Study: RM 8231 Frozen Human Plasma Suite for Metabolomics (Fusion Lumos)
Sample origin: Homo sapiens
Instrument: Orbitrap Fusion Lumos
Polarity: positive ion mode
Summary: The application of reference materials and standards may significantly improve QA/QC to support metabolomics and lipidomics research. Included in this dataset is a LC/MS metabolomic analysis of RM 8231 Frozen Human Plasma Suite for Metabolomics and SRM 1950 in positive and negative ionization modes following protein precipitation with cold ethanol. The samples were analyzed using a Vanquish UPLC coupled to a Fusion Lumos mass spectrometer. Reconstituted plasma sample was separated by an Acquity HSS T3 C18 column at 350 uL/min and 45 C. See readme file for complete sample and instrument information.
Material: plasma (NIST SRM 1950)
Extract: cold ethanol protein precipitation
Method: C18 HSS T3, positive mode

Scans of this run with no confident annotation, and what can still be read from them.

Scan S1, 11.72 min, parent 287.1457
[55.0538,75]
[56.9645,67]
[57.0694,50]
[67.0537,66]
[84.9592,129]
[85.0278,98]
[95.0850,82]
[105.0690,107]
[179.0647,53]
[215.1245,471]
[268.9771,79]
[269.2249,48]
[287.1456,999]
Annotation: Ion formula probably C12H24NaO6+. This scan alone may not settle the call.
Peak formulas, by exact mass: 287.1456: precursor; 215.1245: C9H20NaO4+; 105.0690: C8H9+; 95.0850: C7H11+; 85.0278: C4H5O2+; 67.0537: C5H7+; 57.0694: C4H9+; 55.0538: C4H7+

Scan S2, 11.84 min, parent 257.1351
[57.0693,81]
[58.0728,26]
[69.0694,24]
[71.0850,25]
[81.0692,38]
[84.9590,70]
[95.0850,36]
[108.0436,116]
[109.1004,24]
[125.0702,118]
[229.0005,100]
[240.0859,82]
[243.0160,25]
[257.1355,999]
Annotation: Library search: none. Formula: undetermined. Low-mass fragments fit 125.0702 C6H9N2O+, 108.0436 C6H6NO+, 95.0850 C7H11+, 81.0692 C6H9+, 71.0850 C5H11+, 69.0694 C5H9+, 57.0693 C4H9+.

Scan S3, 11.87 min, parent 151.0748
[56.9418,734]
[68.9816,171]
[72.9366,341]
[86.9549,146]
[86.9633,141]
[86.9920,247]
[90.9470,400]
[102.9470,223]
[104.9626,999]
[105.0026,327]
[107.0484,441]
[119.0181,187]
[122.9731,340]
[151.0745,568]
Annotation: Ion formula probably C9H11O2+. This spectrum alone may not be enough to confirm it. Much of the strong signal is not assigned to this ion.

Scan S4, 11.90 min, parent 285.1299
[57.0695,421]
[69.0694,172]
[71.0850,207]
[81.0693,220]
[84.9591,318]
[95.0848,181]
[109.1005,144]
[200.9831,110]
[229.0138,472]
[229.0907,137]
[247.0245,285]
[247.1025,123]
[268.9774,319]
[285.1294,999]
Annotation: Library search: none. Formula: undetermined. Low-mass fragments fit 109.1005 C8H13+, 95.0848 C7H11+, 81.0693 C6H9+, 71.0850 C5H11+, 69.0694 C5H9+, 57.0695 C4H9+.

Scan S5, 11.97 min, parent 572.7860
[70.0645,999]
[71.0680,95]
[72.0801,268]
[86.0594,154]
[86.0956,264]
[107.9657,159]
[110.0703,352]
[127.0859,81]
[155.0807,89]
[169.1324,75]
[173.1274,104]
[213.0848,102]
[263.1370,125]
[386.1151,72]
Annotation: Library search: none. Formula: undetermined. Low-mass fragments fit 173.1274 C8H17N2O2+, 169.1324 C9H17N2O+, 155.0807 C7H11N2O2+, 127.0859 C6H11N2O+, 110.0703 C5H8N3+, 86.0956 C5H12N+, 86.0594 C4H8NO+, 72.0801 C4H10N+, 70.0645 C4H8N+. Possible markers: 110.0703 (histidine immonium), 86.0956 (leucine or isoleucine immonium), 70.0645 (proline immonium).

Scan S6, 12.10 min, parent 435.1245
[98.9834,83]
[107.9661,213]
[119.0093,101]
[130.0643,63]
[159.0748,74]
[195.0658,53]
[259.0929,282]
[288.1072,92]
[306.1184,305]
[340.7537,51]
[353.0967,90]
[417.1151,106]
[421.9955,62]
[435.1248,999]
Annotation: Ion formula probably C19H24NaO10+. This scan alone may not settle the call.

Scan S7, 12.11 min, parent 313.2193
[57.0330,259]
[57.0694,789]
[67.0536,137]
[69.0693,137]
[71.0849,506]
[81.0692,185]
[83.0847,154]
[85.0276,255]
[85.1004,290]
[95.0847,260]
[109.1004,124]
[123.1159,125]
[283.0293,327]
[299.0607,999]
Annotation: Ion formula probably C17H30NO4+. The selected precursor is its M+1 isotope peak.

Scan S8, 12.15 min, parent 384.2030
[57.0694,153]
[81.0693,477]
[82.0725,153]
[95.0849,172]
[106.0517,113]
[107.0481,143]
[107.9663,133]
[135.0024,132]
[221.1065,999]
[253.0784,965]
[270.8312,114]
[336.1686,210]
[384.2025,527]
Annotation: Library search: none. Formula: undetermined. Low-mass fragments fit 107.0481 C7H7O+, 95.0849 C7H11+, 81.0693 C6H9+, 57.0694 C4H9+.

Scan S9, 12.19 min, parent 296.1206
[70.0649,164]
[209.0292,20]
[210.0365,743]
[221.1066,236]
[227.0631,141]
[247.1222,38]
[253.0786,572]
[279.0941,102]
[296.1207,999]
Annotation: Likely c1ccc2c(c1)N=C(N1CCNCC1)c1ccccc1S2 (C17H17N3S, [M+H]+). Class: Benzothiazepines.
Peak formulas, by exact mass: 296.1207: precursor; 253.0786: C15H13N2S+; 247.1222: C17H15N2+; 227.0631: C13H11N2S+; 221.1066: C15H13N2+; 210.0365: C13H8NS+ (piece *C1=Nc2ccccc2Sc2ccccc21); 70.0649: C4H8N+
Candidates for C17H17N3S [M+H]+, with the chance of each: c1ccc2c(c1)N=C(N1CCNCC1)c1ccccc1S2 (73%); not listed (27%)

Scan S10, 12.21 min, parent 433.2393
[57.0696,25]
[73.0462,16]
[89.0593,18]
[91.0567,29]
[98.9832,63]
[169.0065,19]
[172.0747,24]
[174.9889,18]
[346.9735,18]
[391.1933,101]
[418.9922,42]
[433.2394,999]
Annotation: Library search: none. Formula: undetermined. Low-mass fragments fit 89.0593 C4H9O2+, 57.0696 C4H9+. Possible markers: 89.0593 (polyethylene glycol unit).

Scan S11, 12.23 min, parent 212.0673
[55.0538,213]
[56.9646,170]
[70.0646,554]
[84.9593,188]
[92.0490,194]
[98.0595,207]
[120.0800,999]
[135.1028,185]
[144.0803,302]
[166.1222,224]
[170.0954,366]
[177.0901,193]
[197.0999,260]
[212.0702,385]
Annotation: Likely Indole-3-propionic acid, O=C(O)CCc1c[nH]c2ccccc12 (C11H11NO2, [M+Na]+). Another ion of the same compound would help confirm this.
Peak formulas, by exact mass: 144.0803: C10H10N+ (piece *CCc1c[nH]c2ccccc12); 120.0800: C8H10N+; 98.0595: C5H8NO+; 92.0490: C6H6N+; 70.0646: C4H8N+; 55.0538: C4H7+

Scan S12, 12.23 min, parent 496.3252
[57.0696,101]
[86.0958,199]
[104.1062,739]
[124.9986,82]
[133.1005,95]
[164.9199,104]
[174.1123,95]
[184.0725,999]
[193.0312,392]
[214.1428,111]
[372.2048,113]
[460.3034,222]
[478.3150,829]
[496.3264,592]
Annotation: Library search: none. Formula: undetermined. Neutral losses: 2 H2O to 460.3034. Low-mass fragments fit 133.1005 C10H13+, 104.1062 C5H14NO+, 86.0958 C5H12N+, 57.0696 C4H9+. Possible markers: 104.1062 (choline).

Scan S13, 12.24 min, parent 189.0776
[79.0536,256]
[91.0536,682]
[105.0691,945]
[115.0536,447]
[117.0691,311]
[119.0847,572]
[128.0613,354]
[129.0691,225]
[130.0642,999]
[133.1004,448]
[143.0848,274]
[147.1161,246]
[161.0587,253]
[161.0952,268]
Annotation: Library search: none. Formula: undetermined. Low-mass fragments fit 143.0848 C11H11+, 130.0642 C9H8N+, 129.0691 C10H9+, 119.0847 C9H11+, 117.0691 C9H9+, 115.0536 C9H7+, 79.0536 C6H7+. Possible markers: 130.0642 (indole methylene).

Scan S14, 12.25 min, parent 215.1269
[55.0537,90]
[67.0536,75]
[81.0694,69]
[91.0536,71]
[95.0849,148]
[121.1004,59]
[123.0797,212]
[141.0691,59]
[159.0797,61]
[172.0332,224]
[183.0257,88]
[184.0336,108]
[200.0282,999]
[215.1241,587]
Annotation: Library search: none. Formula: undetermined. Low-mass fragments fit 123.0797 C8H11O+, 121.1004 C9H13+, 95.0849 C7H11+, 81.0694 C6H9+, 67.0536 C5H7+, 55.0537 C4H7+.

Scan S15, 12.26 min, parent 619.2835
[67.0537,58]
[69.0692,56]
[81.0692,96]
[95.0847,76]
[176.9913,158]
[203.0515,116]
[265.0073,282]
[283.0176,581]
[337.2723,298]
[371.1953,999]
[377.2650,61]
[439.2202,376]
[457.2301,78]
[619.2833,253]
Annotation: Ion C27H49NaO12P+, likely [M+Na]+ of C27H49O12P; structure open. Class: Glycerophospholipids.
Peak formulas, by exact mass: 619.2833: precursor; 457.2301: C21H39NaO7P+; 439.2202: C21H37NaO6P+; 377.2650: C23H37O4+; 371.1953: C19H32O5P+; 337.2723: C21H37O3+; 283.0176: C6H13NaO9P+; 265.0073: C6H11NaO8P+; 203.0515: C6H12NaO6+; 176.9913: C3H7NaO5P+; 95.0847: C7H11+; 81.0692: C6H9+; 69.0692: C5H9+; 67.0537: C5H7+

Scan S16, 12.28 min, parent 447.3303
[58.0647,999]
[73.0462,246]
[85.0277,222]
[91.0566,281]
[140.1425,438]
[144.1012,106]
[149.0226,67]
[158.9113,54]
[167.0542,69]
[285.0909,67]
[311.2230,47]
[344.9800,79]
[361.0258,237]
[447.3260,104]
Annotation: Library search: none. Formula: undetermined. Low-mass fragments fit 144.1012 C7H14NO2+, 140.1425 C9H18N+, 85.0277 C4H5O2+, 58.0647 C3H8N+.

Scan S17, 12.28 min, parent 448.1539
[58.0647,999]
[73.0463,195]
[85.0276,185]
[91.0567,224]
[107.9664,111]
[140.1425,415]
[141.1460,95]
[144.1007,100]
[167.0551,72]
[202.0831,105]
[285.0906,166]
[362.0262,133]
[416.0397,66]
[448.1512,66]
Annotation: Ion C23H28Cl2N3O2+, likely [M+H]+ of C23H27Cl2N3O2; structure open.
Peak formulas, by exact mass: 448.1512: precursor; 285.0906: C14H19Cl2N2+; 144.1007: C7H14NO2+; 140.1425: C9H18N+; 85.0276: C4H5O2+; 58.0647: C3H8N+
Candidates for C23H27Cl2N3O2 [M+H]+, with the chance of each: Aripiprazole, O=C1CCc2ccc(OCCCCN3CCN(c4cccc(Cl)c4Cl)CC3)cc2N1 (23%); not listed (77%)

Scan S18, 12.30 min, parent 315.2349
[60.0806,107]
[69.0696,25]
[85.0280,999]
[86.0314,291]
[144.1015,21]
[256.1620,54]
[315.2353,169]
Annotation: Ion formula C17H32NO4+; adduct and structure open. Class: Fatty Acyls. The selected precursor is its M+1 isotope peak.

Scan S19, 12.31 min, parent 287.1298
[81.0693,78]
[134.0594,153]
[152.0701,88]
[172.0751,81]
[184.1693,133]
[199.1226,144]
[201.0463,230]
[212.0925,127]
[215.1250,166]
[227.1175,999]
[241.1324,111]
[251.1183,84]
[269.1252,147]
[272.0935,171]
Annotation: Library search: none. Formula: undetermined. Low-mass fragments fit 81.0693 C6H9+.

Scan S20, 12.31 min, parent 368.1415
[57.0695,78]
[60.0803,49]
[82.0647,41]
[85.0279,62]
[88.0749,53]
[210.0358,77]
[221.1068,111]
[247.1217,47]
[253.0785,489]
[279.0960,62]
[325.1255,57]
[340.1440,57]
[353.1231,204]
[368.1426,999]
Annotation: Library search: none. Formula: undetermined. Low-mass fragments fit 88.0749 C4H10NO+, 85.0279 C4H5O2+, 82.0647 C5H8N+, 60.0803 C3H10N+, 57.0695 C4H9+.

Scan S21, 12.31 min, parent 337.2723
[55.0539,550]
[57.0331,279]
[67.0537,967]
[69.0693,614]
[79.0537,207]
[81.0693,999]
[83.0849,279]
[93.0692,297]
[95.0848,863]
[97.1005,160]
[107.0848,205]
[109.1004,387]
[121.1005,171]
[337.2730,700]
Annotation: Probably MG 18:2, C21H38O4, as [M+H-H2O]+.
Peak formulas, by exact mass: 337.2730: precursor; 121.1005: C9H13+; 109.1004: C8H13+; 107.0848: C8H11+; 97.1005: C7H13+; 95.0848: C7H11+; 93.0692: C7H9+; 83.0849: C6H11+; 81.0693: C6H9+; 79.0537: C6H7+; 69.0693: C5H9+; 67.0537: C5H7+; 57.0331: C3H5O+; 55.0539: C4H7+

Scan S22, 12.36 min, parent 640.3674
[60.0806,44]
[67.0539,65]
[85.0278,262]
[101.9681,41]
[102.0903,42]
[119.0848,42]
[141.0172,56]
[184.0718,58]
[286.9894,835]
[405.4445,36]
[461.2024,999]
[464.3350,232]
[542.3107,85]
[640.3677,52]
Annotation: Ion C33H54NO11+, likely [M+H]+ of C33H53NO11; structure open. This scan alone may not settle the call.
Peak formulas, by exact mass: 640.3677: precursor; 464.3350: C27H46NO5+; 286.9894: C9H5NO10+•; 141.0172: C6H5O4+; 119.0848: C9H11+; 102.0903: C5H12NO+; 85.0278: C4H5O2+; 67.0539: C5H7+; 60.0806: C3H10N+
Candidates for C33H53NO11 [M+H]+, with the chance of each: C[N+](C)(C)CC(CC(=O)[O-])OC(=O)CCCC=CCC=CCC=CCC=CCCCCCOC1OC(C(=O)O)C(O)C(O)C1O (in silico) (10%); not listed (90%)

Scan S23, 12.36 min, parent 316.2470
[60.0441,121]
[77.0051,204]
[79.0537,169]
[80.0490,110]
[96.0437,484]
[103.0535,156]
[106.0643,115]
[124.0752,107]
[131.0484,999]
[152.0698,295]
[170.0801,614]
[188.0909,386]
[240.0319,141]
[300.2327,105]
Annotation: Ion formula C17H34NO4+; adduct and structure open. This scan alone may not settle the call.
Peak formulas, by exact mass: 188.0909: C8H14NO4+; 170.0801: C8H12NO3+; 152.0698: C8H10NO2+; 131.0484: C9H7O+; 103.0535: C8H7+; 79.0537: C6H7+

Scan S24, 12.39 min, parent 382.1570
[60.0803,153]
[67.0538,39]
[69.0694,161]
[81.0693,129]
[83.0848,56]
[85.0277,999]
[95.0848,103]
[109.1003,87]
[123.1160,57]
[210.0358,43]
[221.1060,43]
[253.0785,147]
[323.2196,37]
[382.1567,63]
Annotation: Ion C21H24N3O2S+, likely [M+H]+ of C21H23N3O2S; structure open. Class: Benzothiazepines. This scan alone may not settle the call.
Peak formulas, by exact mass: 382.1567: precursor; 253.0785: C15H13N2S+; 221.1060: C15H13N2+; 210.0358: C13H8NS+; 123.1160: C9H15+; 109.1003: C8H13+; 95.0848: C7H11+; 85.0277: C4H5O2+; 83.0848: C6H11+; 81.0693: C6H9+; 69.0694: C5H9+; 60.0803: C3H10N+

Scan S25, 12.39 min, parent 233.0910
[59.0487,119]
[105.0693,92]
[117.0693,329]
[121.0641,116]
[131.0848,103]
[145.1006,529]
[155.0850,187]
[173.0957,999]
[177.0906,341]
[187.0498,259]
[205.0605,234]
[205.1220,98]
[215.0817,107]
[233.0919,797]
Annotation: Ion formula probably C12H13N2O3+.
Peak formulas, by exact mass: 233.0919: precursor; 187.0498: C10H7N2O2+; 177.0906: C11H13O2+; 145.1006: C11H13+; 131.0848: C10H11+; 121.0641: C8H9O+; 117.0693: C9H9+; 105.0693: C8H9+; 59.0487: C3H7O+

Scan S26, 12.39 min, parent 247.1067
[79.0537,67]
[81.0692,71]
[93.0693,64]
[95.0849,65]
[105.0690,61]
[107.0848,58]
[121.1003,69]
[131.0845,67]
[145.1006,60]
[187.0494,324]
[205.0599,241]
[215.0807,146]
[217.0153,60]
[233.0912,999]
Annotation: Ion C13H15N2O3+, likely [M+H]+ of C13H14N2O3; structure open.
Peak formulas, by exact mass: 233.0912: C12H13N2O3+; 215.0807: C12H11N2O2+; 205.0599: C10H9N2O3+; 187.0494: C10H7N2O2+; 145.1006: C11H13+; 131.0845: C10H11+; 121.1003: C9H13+; 107.0848: C8H11+; 105.0690: C8H9+; 95.0849: C7H11+; 93.0693: C7H9+; 81.0692: C6H9+; 79.0537: C6H7+

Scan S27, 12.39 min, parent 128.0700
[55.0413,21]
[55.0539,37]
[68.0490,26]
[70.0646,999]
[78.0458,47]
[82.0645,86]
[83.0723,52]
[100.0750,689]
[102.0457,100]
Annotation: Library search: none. Candidate ion formulas, none certain: C6H10NO2+, score 0.80. If right, neutral C6H9NO2, [M+H]+. Under C6H10NO2+: main product ions: 100.0750 C5H10NO+, 82.0645 C5H8N+, 70.0646 C4H8N+. Neutral losses: CO to 100.0750.

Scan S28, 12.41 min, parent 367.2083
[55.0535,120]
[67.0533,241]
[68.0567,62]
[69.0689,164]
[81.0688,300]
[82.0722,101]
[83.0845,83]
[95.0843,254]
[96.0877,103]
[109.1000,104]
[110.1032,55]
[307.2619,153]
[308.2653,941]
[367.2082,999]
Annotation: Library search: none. Formula: undetermined. Low-mass fragments fit 109.1000 C8H13+, 95.0843 C7H11+, 83.0845 C6H11+, 81.0688 C6H9+, 69.0689 C5H9+, 67.0533 C5H7+, 55.0535 C4H7+.

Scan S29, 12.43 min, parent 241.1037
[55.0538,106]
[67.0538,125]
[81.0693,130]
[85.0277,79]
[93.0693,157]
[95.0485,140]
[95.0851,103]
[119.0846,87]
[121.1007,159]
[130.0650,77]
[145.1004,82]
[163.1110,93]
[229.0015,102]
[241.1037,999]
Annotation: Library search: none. Formula: undetermined. Low-mass fragments fit 95.0851 C7H11+, 85.0277 C4H5O2+, 81.0693 C6H9+, 67.0538 C5H7+, 55.0538 C4H7+.
